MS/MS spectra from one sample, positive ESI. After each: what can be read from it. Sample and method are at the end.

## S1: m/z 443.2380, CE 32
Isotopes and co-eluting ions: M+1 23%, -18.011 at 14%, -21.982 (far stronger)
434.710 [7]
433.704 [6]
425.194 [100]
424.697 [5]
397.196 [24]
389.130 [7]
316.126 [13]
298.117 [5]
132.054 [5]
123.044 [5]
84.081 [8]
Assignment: Losses from the precursor: C2H6O to 397.196. Fragments with one fitting formula: 123.044 C7H7O2+, 84.081 C5H10N+. No confident formula. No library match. RT 11.1 min.

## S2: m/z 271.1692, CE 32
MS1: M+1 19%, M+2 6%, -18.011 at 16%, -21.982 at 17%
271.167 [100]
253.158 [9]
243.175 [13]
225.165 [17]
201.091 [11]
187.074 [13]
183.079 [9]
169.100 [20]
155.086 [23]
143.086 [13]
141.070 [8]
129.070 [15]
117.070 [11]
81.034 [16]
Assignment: Losses from the precursor: H2O to 253.158, CO to 243.175, CH2O2 to 225.165. Fragments with one fitting formula: 155.086 C12H11+, 143.086 C11H11+, 141.070 C11H9+, 129.070 C10H9+, 117.070 C9H9+, 81.034 C5H5O+. No confident formula. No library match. RT 11.2 min.

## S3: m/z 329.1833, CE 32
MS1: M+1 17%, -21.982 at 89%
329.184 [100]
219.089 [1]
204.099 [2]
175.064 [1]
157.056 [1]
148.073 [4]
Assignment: Best ion formula, uncertain: C17H26N2NaO3+. RT 11.2 min.
Peak assignments: 148.073 = C7H11NNaO+ (loss of C10H15NO2) | 204.099 = C10H15NNaO2+ (loss of C7H11NO) | 219.089 = C12H13NO3+• | 329.184 = C17H26N2NaO3+ (precursor)
Structure candidates for C17H26N2O3 [M+Na]+, most likely first: 8-[[4-(dimethylamino)benzoyl]amino]octanoic acid, CN(C)c1ccc(C(=O)NCCCCCCCC(=O)O)cc1 0.14 | something else 0.86

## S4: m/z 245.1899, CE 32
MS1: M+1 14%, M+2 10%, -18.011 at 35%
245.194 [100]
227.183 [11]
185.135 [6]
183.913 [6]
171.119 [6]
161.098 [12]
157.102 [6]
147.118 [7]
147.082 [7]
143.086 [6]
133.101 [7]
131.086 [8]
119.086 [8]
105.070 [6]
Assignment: Fragments with one fitting formula: 157.102 C12H13+, 143.086 C11H11+, 133.101 C10H13+, 131.086 C10H11+, 119.086 C9H11+, 105.070 C8H9+. No confident formula. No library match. RT 11.3 min.

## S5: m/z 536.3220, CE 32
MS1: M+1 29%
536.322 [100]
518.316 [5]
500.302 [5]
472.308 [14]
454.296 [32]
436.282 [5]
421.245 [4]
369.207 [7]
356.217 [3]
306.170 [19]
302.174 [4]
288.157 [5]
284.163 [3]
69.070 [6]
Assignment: Losses from the precursor: 2 H2O to 500.302, CH2O2 + H2O to 472.308. Fragments with one fitting formula: 69.070 C5H9+. No confident formula. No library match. RT 11.1 min.

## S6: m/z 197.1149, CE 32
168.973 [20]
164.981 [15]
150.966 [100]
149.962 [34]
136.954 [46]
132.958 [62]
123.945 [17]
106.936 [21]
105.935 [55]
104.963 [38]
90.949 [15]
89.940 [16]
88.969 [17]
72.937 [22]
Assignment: Reads as inorganic or metal-containing ion. The spectrum may be mixed. RT 11.2 min.

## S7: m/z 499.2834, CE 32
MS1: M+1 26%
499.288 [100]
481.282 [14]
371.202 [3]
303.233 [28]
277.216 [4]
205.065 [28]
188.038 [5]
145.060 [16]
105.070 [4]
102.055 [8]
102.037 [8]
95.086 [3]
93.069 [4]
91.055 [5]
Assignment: Fragments with one fitting formula: 145.060 C5H9N2O3+, 105.070 C8H9+, 102.055 C4H8NO2+, 95.086 C7H11+, 93.069 C7H9+, 91.055 C7H7+. Candidate ion formulas, none certain: C25H43N2O6S+ (score 0.24, explains 79%). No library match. RT 11.2 min.

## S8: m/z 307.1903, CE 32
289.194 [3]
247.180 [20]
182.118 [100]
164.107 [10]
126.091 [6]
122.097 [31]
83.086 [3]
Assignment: Composition C18H27O4+; not identified further. This scan alone may not settle the call. Much of the strong signal is not assigned to this ion. The spectrum may be mixed. RT 11.2 min.

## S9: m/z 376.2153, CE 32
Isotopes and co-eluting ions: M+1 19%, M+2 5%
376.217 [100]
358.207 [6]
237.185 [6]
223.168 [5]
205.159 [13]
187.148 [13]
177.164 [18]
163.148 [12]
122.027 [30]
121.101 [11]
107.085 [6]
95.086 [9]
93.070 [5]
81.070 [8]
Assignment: Best ion formula, uncertain: C18H34NO5S+. RT 11.2 min.
Peak assignments: 81.070 = C6H9+ | 93.070 = C7H9+ | 95.086 = C7H11+ | 107.085 = C8H11+ | 121.101 = C9H13+ | 122.027 = C3H8NO2S+ | 163.148 = C12H19+ | 177.164 = C13H21+ (loss of C5H13NO5S) | 187.148 = C14H19+ (loss of C4H15NO5S) | 205.159 = C14H21O+ (loss of C4H13NO4S) | 237.185 = C15H25O2+ (loss of C3H9NO3S) | 376.217 = C18H34NO5S+ (precursor)

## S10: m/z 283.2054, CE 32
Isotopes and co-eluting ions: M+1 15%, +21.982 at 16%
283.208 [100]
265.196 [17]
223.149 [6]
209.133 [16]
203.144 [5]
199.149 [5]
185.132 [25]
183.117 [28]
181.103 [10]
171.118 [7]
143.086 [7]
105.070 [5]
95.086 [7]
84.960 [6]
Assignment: Fragments with one fitting formula: 105.070 C8H9+, 95.086 C7H11+. No confident formula. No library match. RT 11.1 min.

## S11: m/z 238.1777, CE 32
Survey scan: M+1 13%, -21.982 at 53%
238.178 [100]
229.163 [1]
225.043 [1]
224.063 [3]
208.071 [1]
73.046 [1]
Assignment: Composition C12H25NNaO2+; not identified further. Another ion of the same compound would help confirm this. RT 11.1 min.

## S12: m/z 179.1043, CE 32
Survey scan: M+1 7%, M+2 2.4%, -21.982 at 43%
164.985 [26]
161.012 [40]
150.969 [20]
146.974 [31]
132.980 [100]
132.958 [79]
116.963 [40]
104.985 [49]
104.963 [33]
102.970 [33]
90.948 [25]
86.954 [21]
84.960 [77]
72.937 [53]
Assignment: Best ion formula, uncertain: C9H16NaO2+. Another ion of the same compound would help confirm this. Much of the strong signal is not assigned to this ion. RT 11.1 min.

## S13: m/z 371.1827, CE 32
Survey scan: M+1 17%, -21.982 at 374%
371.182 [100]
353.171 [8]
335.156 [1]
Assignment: Best ion formula, uncertain: C20H28NaO5+. This scan alone may not settle the call. RT 11.3 min.

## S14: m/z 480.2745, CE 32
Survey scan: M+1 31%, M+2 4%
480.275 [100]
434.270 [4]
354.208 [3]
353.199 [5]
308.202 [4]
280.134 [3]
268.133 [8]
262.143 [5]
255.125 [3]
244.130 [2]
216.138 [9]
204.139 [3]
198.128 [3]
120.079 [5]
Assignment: Ion C29H38NO5+, likely [M+H]+ of C29H37NO5; structure open. RT 11.1 min.
Peak assignments: 198.128 = C14H16N+ | 204.139 = C13H18NO+ | 216.138 = C14H18NO+ | 255.125 = C16H17NO2+• | 262.143 = C15H20NO3+ | 268.133 = C17H18NO2+ | 280.134 = C18H18NO2+ | 353.199 = C22H27NO3+• | 354.208 = C22H28NO3+ (loss of C7H10O2) | 434.270 = C28H36NO3+ (loss of CH2O2) | 480.275 = C29H38NO5+ (precursor)

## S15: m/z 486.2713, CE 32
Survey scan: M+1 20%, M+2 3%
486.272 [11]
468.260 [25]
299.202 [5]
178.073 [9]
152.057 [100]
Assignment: Best ion formula, uncertain: C25H36N5O5+. RT 11.2 min.
Peak assignments: 152.057 = C5H6N5O+ | 178.073 = C7H8N5O+ | 468.260 = C25H34N5O4+ (loss of H2O) | 486.272 = C25H36N5O5+ (precursor)

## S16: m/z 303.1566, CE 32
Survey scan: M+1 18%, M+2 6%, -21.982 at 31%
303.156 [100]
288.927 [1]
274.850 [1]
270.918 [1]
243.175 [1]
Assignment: Composition C16H24NaO4+; not identified further. This scan alone may not settle the call. RT 11.2 min.

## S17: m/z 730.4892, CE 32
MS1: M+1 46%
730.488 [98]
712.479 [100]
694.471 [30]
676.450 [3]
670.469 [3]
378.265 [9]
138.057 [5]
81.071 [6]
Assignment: Losses from the precursor: H2O to 712.479, 2 H2O to 694.471. No confident formula. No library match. RT 11.2 min.

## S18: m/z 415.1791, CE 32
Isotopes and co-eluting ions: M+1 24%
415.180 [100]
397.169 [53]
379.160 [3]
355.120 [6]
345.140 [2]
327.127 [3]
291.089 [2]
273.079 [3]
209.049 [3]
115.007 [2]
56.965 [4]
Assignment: Reads as metal adduct ion. RT 11.2 min.

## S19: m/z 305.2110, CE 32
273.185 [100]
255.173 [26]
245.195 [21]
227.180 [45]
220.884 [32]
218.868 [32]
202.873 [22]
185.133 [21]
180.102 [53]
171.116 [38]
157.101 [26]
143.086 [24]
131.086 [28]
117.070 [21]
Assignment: Losses from the precursor: CH4O to 273.185. Fragments with one fitting formula: 157.101 C12H13+, 143.086 C11H11+, 131.086 C10H11+, 117.070 C9H9+. No confident formula. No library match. The spectrum may be mixed. RT 11.3 min.

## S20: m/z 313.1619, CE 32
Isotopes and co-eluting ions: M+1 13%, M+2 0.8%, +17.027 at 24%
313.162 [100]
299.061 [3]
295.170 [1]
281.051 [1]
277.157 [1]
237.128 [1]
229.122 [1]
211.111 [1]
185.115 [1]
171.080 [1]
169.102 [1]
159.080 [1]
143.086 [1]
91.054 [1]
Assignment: Fragments with one fitting formula: 169.102 C13H13+, 91.054 C7H7+. No confident formula. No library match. RT 11.2 min.

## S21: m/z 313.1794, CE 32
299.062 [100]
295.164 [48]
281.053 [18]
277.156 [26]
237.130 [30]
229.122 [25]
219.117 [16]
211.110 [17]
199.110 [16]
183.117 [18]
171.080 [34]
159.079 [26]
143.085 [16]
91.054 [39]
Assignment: Fragments with one fitting formula: 91.054 C7H7+. No confident formula. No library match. The spectrum may be mixed. RT 11.2 min.

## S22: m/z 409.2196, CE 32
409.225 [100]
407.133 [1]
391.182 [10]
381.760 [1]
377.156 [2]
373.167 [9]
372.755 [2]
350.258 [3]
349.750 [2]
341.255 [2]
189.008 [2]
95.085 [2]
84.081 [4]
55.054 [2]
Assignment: Fragments with one fitting formula: 95.085 C7H11+, 84.081 C5H10N+, 55.054 C4H7+. No confident formula. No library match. The spectrum may be mixed. RT 11.1 min.

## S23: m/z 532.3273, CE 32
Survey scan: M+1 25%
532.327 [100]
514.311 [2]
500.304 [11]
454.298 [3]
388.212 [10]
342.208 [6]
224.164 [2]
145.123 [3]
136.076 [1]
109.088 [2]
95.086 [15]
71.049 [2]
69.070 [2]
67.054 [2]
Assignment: Fragments with one fitting formula: 145.123 C8H17O2+, 136.076 C8H10NO+, 95.086 C7H11+, 71.049 C4H7O+, 69.070 C5H9+, 67.054 C5H7+. No confident formula. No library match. RT 11.1 min.

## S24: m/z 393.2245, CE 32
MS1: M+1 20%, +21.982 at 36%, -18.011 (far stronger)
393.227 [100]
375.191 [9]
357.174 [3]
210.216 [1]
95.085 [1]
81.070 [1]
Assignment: Composition C20H34NaO6+; not identified further. This scan alone may not settle the call. RT 11.1 min.

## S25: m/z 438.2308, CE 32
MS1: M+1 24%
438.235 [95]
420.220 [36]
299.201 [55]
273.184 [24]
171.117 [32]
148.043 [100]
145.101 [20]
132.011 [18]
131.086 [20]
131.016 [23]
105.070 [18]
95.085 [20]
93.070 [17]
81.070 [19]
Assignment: Losses from the precursor: H2O to 420.220. Fragments with one fitting formula: 171.117 C13H15+, 145.101 C11H13+, 131.086 C10H11+, 105.070 C8H9+, 95.085 C7H11+, 93.070 C7H9+, 81.070 C6H9+. No confident formula. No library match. RT 11.3 min.

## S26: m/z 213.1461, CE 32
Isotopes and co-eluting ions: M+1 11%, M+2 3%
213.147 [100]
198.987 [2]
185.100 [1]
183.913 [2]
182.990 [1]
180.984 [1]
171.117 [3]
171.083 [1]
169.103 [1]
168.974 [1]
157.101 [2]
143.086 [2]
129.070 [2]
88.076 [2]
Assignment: No confident formula. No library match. RT 11.3 min.

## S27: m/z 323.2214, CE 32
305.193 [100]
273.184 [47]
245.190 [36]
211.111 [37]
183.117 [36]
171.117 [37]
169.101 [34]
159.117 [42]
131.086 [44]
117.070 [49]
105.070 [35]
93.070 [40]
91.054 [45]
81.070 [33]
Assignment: Best ion formula, uncertain: C19H31O4+. The spectrum may be mixed. RT 11.3 min.
Peak assignments: 81.070 = C6H9+ | 91.054 = C7H7+ | 93.070 = C7H9+ | 105.070 = C8H9+ | 117.070 = C9H9+ | 131.086 = C10H11+ (loss of C9H20O4) | 159.117 = C12H15+ (loss of C7H16O4) | 169.101 = C13H13+ (loss of C6H18O4) | 171.117 = C13H15+ (loss of C6H16O4) | 245.190 = C17H25O+ (loss of C2H6O3)

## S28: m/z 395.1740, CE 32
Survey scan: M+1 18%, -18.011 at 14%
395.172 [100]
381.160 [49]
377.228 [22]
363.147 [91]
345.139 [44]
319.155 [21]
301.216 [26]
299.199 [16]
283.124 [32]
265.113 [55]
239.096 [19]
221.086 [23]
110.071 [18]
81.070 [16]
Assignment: Losses from the precursor: CH4O to 363.147. Fragments with one fitting formula: 110.071 C5H8N3+, 81.070 C6H9+. No confident formula. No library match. RT 11.2 min.

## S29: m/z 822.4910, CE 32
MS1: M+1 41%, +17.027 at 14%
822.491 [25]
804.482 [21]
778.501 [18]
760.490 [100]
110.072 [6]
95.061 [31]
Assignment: Losses from the precursor: H2O to 804.482, CO2 to 778.501. Fragments with one fitting formula: 110.072 C5H8N3+, 95.061 C5H7N2+. No confident formula. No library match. RT 11.2 min.

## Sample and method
Organism: Homo sapiens
Mass spectrometer: Thermo Q Exactive HF-X Orbitrap
Material: seminal plasma
Clinical group: low semen quality
Birth outcome: Not-live birth
Sample: seminal quality: LSQ; chromatography: Reversed phase; Acquity UPLC HSS T3 C18 (100 x 2.1mm, 1.8um)
Study: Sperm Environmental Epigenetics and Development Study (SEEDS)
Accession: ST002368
